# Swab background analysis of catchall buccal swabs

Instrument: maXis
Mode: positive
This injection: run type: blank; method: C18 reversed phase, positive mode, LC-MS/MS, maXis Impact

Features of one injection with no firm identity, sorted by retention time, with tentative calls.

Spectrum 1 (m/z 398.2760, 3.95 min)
85.066: 8 C5H9O+
87.044: 18 C4H7O2+
89.060: 16 C4H9O2+
103.076: 100 C5H11O2+
104.079: 7
115.958: 5
117.093: 6 C6H13O2+
129.092: 13 C7H13O2+
131.072: 5 C6H11O3+
131.093: 2
133.087: 10 C6H13O3+
147.101: 14 C7H15O3+
165.112: 2
173.118: 5 C9H17O3+
175.094: 3
177.113: 3
203.030: 2
239.091: 2
274.988: 2
295.974: 3
381.252: 2
[M+NH4]+ of C18H36O8; best candidate, uncertain: C=CCOCCOCCOCCOCCOCCOCCOCCOC. Likely class: Organooxygen compounds.
Ranked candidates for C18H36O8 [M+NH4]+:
- C=CCOCCOCCOCCOCCOCCOCCOCCOC 0.67
- something else 0.33

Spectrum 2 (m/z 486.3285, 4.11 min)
85.066: 4
87.044: 29 C4H7O2+
88.047: 3
89.061: 9 C4H9O2+
103.076: 100 C5H11O2+
104.077: 4
113.062: 3
117.092: 7 C6H13O2+
129.091: 25 C7H13O2+
130.094: 2
131.074: 3
133.086: 23 C6H13O3+
147.103: 26 C7H15O3+
148.104: 2
156.074: 4
173.118: 8 C9H17O3+
175.095: 8 C8H15O4+
177.113: 6 C8H17O4+
186.119: 2
191.129: 5 C9H19O4+
221.138: 3
235.153: 4
268.116: 3
273.066: 3
279.184: 2
361.118: 3
469.299: 2
486.324: 20 precursor
[M+NH4]+ of C22H44O10; best candidate, uncertain: C=CCOCCOCCOCCOCCOCCOCCOCCOCCOCCOC. Likely class: Organooxygen compounds.
Ranked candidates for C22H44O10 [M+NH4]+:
- C=CCOCCOCCOCCOCCOCCOCCOCCOCCOCCOC 0.59
- something else 0.41

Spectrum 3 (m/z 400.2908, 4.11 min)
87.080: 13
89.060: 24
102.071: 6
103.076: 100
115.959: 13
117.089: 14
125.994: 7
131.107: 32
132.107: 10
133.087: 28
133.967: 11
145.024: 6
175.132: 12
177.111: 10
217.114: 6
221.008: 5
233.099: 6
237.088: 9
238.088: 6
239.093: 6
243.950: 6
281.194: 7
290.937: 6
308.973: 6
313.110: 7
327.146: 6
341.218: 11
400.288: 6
Losses from the precursor: C3H9N to 341.218. Fragments with one fitting formula: 89.060 C4H9O2+. Often a marker: 89.060 (polyethylene glycol unit); isomers are possible. No confident formula. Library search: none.

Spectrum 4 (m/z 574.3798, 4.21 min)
85.065: 7 C5H9O+
87.045: 20 C4H7O2+
89.060: 18 C4H9O2+
103.076: 100 C5H11O2+
104.078: 9
113.057: 4
117.091: 11 C6H13O2+
127.076: 5 C7H11O2+
129.091: 36 C7H13O2+
130.095: 6
131.069: 3
133.085: 26 C6H13O3+
134.090: 3
147.102: 30 C7H15O3+
148.105: 5
149.072: 4
155.069: 5
173.118: 16 C9H17O3+
175.093: 4
177.113: 12 C8H17O4+
191.126: 4 C9H19O4+
217.142: 6 C11H21O4+
221.140: 4 C10H21O5+
265.162: 4
309.189: 4
557.354: 5 C26H53O12+ (NH3 lost)
558.359: 3
574.380: 63 precursor
Likely formula C26H52O12 ([M+NH4]+, ion C26H56NO12+). Likely class: Organooxygen compounds. This scan alone may not settle the call.
Ranked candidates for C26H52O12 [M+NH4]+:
- C=CCOCCOCCOCCOCCOCCOCCOCCOCCOCCOCCOCCOC 0.45
- COCCOCCOCCOCCOCCOCCOCCOCCOCCOCCOC1CCCCO1 0.06
- COCCOCCOCCOCCOCCOCCOCCOCCOCCOCCC(=O)OC(C)(C)C 0.04
- something else 0.45

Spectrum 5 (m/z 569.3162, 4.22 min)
89.059: 4
101.060: 3
111.044: 14 C6H7O2+
127.076: 4
133.087: 4
137.061: 6 C8H9O2+
153.088: 3
155.071: 100
156.074: 8
173.081: 59 C8H13O4+
174.084: 5
181.086: 4
197.117: 3
199.097: 9 C10H15O4+
217.107: 27 C10H17O5+
218.110: 4
243.124: 2
261.133: 31 C12H21O6+
262.136: 5
287.150: 3
303.141: 2
305.159: 11 C14H25O7+
306.164: 2
349.184: 5 C16H29O8+
393.212: 3
567.251: 17
567.334: 20
569.318: 3 precursor
Likely formula C26H48O13 ([M+H]+, ion C26H49O13+).

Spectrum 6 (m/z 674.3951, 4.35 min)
89.058: 9 C4H9O2+
109.062: 7
111.045: 11 C6H7O2+
133.086: 31 C6H13O3+
137.060: 24 C8H9O2+
153.091: 7 C9H13O2+
155.071: 89
156.075: 13
173.082: 100 C8H13O4+
175.093: 7
177.112: 13 C8H17O4+
181.087: 13 C10H13O3+
199.098: 17 C10H15O4+
217.109: 48 C10H17O5+
218.114: 13
243.124: 7 C12H19O5+
261.133: 66 C12H21O6+
262.137: 12
305.159: 36 C14H25O7+
349.185: 24 C16H29O8+
350.191: 7
375.201: 7
394.212: 11 C17H32NO9+
437.239: 14 C20H37O10+
481.262: 6 C22H41O11+
519.187: 8
657.371: 17 C30H57O15+ (NH3 lost)
674.393: 24
Likely formula C30H56O15 ([M+NH4]+, ion C30H60NO15+).

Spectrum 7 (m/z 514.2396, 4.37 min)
89.061: 5 C4H9O2+
101.060: 4
107.070: 9 C4H11O3+
111.043: 15 C6H7O2+
155.071: 67
156.073: 8
173.081: 56 C8H13O4+
174.085: 8
175.049: 4
175.089: 4
199.094: 9 C5H15N2O6+
217.108: 76 C10H17O5+
218.111: 9
219.077: 100 C11H11N2O3+
219.114: 4
220.080: 11
237.085: 5
261.133: 22 C12H21O6+
262.137: 9
263.100: 7
268.081: 14
281.113: 30 C13H17N2O5+
282.117: 5
325.140: 12
391.150: 7
435.172: 6 C21H27N2O8+ (C2H9NO2 lost)
497.214: 11 C23H33N2O10+ (NH3 lost)
498.217: 5
Ion formula probably C23H36N3O10+.

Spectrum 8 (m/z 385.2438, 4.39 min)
87.044: 8 C4H7O2+
89.060: 73 C4H9O2+
100.024: 7
103.076: 100 C5H11O2+
106.065: 7
133.086: 45 C6H13O3+
135.093: 8
147.105: 18
155.074: 12
164.920: 7
171.087: 10
174.082: 7
207.058: 12
208.058: 8
231.126: 11
232.127: 9
232.899: 7
240.090: 10
249.048: 7
270.990: 7
272.997: 7
275.147: 14
301.167: 10 C15H25O6+ (C2H12O3 lost)
319.171: 14
361.077: 9
363.204: 11
379.166: 8
383.216: 48
[M+H]+ of C17H36O9; best candidate, uncertain: COCCOCCOCCOCCOCCOCCOCCOCCO.
Ranked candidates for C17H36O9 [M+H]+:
- COCCOCCOCCOCCOCCOCCOCCOCCO 0.68
- something else 0.32

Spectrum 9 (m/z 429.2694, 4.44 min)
87.044: 10 C4H7O2+
89.060: 40 C4H9O2+
103.075: 100 C5H11O2+
117.089: 13
130.088: 9
131.070: 7 C6H11O3+
133.085: 36 C6H13O3+
147.101: 15 C7H15O3+
192.077: 10
193.060: 27
211.068: 8
212.091: 12
214.995: 9
233.017: 11
233.053: 10
239.093: 8
249.157: 7
275.145: 9
301.172: 8
303.054: 9
307.089: 7
319.171: 19
320.178: 8
333.141: 7
407.220: 18
408.232: 8
427.239: 58
427.742: 42
Likely formula C19H40O10 ([M+H]+, ion C19H41O10+). Likely class: Organooxygen compounds.
Ranked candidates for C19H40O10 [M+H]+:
- nonaethylene glycol monomethyl ether, COCCOCCOCCOCCOCCOCCOCCOCCOCCO 0.45
- something else 0.55

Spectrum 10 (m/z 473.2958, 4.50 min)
89.036: 5
89.060: 48 C4H9O2+
103.076: 100 C5H11O2+
104.080: 6
123.095: 5
129.093: 5
133.087: 36 C6H13O3+
147.102: 16 C7H15O3+
172.100: 10
173.103: 10
175.096: 5 C8H15O4+
177.111: 19 C8H17O4+
221.139: 7 C10H21O5+
231.125: 8 C11H19O5+
239.090: 5 C12H15O5+
254.103: 6
257.135: 7
275.148: 5
319.168: 6
323.982: 5
351.866: 5
363.200: 10
407.220: 15
433.241: 5
451.252: 11
453.256: 5
471.266: 89
471.768: 74
[M+H]+ of C21H44O11; best candidate, uncertain: COCCOCCOCCOCCOCCOCCOCCOCCOCCOCCO. Likely class: Organooxygen compounds.
Ranked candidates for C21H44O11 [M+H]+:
- COCCOCCOCCOCCOCCOCCOCCOCCOCCOCCO 0.62
- something else 0.38

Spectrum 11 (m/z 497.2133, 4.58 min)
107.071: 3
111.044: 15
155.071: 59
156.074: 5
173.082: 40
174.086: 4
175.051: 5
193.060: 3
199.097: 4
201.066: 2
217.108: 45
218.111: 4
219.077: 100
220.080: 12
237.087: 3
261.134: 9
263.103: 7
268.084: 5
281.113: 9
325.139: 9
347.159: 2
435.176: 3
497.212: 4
Likely magnesium adduct ion: MgC17H37N4O9S+.

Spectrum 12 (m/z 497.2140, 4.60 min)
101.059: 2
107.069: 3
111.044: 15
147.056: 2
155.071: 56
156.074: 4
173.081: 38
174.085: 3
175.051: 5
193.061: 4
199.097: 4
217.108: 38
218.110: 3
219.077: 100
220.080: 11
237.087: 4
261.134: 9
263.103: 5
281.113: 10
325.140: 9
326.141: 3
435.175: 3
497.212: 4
Likely magnesium adduct ion: MgC17H37N4O9S+.

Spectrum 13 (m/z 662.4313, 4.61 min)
87.047: 5
87.062: 7
90.061: 5
103.075: 100 C5H11O2+
104.079: 6
113.060: 5 C6H9O2+
117.091: 14 C6H13O2+
129.092: 11 C7H13O2+
131.111: 9
133.086: 22 C6H13O3+
147.101: 45 C7H15O3+
159.101: 8 C8H15O3+
161.114: 8
173.118: 7 C9H17O3+
177.112: 14 C8H17O4+
191.127: 7 C9H19O4+
203.123: 8
217.110: 5
268.078: 8
323.003: 7
419.424: 5 C29H55O+
428.121: 5
445.065: 5
512.118: 6
519.191: 10
520.199: 6
660.387: 5
662.431: 100 precursor
Ion formula probably C30H64NO14+.

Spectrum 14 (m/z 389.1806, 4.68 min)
83.050: 5 C5H7O+
99.045: 3
101.060: 5 C5H9O2+
111.045: 25 C6H7O2+
113.061: 7 C6H9O2+
127.076: 12 C7H11O2+
137.060: 3
155.071: 100
156.075: 7
173.081: 41 C8H13O4+
174.084: 4
199.097: 3
217.107: 22 C10H17O5+
218.111: 3
261.133: 7 C12H21O6+
345.155: 4 C16H25O8+ (C2H4O lost)
389.181: 20 precursor
[M+H]+ of C18H28O9; best candidate, uncertain: 1,4,7,14,17-pentaoxacyclotricosane-8,13,18,23-tetrone, O=C1CCCCC(=O)OCCOC(=O)CCCCC(=O)OCCOCCO1.
Ranked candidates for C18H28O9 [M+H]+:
- 1,4,7,14,17-pentaoxacyclotricosane-8,13,18,23-tetrone, O=C1CCCCC(=O)OCCOC(=O)CCCCC(=O)OCCOCCO1 0.51
- something else 0.49

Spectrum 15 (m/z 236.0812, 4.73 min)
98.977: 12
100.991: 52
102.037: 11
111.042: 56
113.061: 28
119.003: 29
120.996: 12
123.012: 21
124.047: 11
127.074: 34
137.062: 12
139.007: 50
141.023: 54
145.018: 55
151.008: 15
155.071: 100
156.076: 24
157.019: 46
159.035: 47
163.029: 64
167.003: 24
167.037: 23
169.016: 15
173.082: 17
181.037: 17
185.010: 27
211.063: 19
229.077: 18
Losses from the precursor: C3H9NO2 to 145.018. Fragments with one fitting formula: 113.061 C6H9O2+. No confident formula. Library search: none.
